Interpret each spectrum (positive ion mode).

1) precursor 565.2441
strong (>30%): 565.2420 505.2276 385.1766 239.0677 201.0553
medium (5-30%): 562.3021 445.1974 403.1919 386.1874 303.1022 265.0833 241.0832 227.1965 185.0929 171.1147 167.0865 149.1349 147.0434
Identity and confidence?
Mass differences fit C6H10O5 to 403.1919. Composition C32H37O9+; not identified further. A better scan would help confirm this. It comes off at 5.8 min.

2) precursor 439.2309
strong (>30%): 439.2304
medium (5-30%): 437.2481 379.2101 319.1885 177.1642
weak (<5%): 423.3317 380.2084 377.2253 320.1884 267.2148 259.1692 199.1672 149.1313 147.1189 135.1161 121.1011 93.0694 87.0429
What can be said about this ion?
Mass differences fit C2H4O2 to 379.2101. Tentative composition C21H36NaO8+. A better scan would help confirm this. It comes off at 5.8 min.

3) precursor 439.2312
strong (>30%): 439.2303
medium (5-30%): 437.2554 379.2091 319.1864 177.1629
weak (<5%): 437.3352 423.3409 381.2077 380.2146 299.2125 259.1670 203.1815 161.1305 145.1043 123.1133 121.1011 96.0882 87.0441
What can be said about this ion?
Mass differences fit C2H4O2 to 379.2091, C6H12O6 to 259.1670. Tentative composition C21H36NaO8+. A better scan would help confirm this. It comes off at 5.8 min.

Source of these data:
Source: Homo sapiens
Instrument: maXis impact HD
Preparation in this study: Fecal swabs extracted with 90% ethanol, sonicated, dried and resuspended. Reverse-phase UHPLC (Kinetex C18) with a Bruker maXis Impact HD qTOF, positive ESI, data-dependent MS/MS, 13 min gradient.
Material: stool (fecal swab)
Method: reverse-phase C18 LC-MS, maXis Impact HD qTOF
Extract: 90% ethanol-water
Data set: American Gut Phase 1 - Metabolomics
